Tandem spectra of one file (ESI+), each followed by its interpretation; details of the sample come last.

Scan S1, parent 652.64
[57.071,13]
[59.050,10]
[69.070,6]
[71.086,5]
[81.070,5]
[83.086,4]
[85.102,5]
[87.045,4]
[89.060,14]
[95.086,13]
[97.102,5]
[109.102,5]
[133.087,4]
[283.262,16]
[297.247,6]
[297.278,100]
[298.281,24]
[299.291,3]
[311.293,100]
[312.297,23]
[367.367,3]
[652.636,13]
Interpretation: Unknown. Elutes at 370 s.

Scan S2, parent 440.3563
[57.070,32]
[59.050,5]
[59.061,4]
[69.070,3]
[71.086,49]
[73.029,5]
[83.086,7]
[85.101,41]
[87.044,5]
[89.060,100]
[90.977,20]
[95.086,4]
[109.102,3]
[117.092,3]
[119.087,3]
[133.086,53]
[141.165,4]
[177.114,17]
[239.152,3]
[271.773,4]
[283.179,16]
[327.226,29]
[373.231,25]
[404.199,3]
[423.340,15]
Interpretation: No confident match or formula. Elutes at 372 s.

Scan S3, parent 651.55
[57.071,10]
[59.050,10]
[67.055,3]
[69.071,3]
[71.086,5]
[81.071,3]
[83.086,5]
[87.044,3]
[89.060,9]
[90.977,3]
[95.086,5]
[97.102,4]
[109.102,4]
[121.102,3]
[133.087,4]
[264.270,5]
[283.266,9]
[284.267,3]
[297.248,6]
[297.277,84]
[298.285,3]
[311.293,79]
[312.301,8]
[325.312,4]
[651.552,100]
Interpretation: No confident match or formula. Elutes at 377 s.

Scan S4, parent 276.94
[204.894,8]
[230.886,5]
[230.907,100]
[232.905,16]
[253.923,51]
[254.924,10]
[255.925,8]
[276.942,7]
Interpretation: Likely inorganic or metal-containing ion. Confidence 0.80. Elutes at 375 s.

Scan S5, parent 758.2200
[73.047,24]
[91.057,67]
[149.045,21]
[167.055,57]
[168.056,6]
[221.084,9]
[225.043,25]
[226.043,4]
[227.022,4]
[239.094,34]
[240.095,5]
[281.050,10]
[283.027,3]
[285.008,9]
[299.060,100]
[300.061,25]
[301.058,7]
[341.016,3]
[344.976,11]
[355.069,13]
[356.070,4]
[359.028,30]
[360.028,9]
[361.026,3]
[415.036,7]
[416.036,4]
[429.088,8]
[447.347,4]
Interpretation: Likely siloxane background ion. Confidence 0.95. Elutes at 376 s.

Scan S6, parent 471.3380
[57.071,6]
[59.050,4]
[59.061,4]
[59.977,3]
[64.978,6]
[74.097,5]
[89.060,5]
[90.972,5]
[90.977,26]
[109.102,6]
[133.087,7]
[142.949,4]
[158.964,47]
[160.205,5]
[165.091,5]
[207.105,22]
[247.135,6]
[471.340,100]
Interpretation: Unknown. Elutes at 377 s.

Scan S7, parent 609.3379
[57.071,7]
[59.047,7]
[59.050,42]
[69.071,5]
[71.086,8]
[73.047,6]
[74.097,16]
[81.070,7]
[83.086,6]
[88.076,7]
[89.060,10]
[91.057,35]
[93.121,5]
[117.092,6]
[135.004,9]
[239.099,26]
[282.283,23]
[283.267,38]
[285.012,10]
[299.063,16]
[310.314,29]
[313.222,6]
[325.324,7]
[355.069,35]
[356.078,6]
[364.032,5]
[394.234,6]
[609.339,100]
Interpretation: No annotation. Elutes at 377 s.

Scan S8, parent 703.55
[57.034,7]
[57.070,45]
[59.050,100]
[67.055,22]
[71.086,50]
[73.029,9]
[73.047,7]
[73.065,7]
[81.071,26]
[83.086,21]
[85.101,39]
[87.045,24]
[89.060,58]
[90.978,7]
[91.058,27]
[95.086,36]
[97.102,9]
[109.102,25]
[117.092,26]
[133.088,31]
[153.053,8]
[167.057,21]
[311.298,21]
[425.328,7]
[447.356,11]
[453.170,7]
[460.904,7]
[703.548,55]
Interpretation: No annotation. Elutes at 369 s.

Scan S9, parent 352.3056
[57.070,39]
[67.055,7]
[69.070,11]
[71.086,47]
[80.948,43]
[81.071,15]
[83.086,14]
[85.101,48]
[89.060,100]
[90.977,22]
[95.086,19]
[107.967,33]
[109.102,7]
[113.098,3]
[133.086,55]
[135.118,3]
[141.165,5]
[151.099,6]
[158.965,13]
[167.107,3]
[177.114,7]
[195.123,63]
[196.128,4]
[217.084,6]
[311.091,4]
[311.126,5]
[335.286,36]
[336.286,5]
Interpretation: Unknown. Elutes at 378 s.

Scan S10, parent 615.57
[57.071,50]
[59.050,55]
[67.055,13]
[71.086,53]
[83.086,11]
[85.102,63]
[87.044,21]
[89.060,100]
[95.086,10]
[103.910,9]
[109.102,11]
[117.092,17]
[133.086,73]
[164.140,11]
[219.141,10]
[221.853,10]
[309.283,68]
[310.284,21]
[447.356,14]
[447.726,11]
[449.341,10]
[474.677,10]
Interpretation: No annotation. Elutes at 372 s.

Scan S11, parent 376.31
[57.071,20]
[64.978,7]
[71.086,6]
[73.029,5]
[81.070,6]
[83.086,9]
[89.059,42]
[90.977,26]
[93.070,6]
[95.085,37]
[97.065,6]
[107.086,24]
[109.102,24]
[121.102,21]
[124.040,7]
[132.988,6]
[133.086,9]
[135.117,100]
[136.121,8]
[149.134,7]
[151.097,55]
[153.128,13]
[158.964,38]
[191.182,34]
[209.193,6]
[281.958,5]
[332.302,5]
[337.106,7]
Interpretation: Unknown. Elutes at 375 s.

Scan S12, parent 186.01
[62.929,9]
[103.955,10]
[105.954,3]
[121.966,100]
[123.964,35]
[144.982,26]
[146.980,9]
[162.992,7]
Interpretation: Likely inorganic or metal-containing ion. Confidence 0.80. Elutes at 371 s.

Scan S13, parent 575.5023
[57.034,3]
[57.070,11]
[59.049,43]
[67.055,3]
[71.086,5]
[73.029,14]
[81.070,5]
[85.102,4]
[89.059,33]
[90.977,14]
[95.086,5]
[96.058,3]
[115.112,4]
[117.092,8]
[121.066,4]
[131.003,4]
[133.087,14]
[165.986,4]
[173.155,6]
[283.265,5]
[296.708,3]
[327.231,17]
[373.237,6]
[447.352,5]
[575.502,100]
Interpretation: Not annotated. Elutes at 370 s.

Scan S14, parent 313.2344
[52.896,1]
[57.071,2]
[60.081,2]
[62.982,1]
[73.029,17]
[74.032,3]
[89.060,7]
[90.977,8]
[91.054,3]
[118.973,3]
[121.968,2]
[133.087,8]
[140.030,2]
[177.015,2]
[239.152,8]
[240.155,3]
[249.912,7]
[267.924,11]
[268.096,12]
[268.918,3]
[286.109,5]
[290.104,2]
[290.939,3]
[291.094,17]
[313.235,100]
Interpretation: Unknown. Elutes at 376 s.

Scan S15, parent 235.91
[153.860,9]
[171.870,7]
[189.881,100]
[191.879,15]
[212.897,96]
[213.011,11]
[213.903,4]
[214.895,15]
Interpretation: Likely inorganic or metal-containing ion. Confidence 0.80. Elutes at 375 s.

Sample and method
Acquired on: Q Exactive
Preparation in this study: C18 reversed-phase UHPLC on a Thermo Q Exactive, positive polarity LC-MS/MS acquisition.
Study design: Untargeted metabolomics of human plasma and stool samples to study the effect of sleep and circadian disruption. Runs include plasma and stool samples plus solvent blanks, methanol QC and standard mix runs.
Run type: pooled QC
Method: C18 RP-UHPLC, positive mode, Q Exactive
Project: ONR HumanStudy
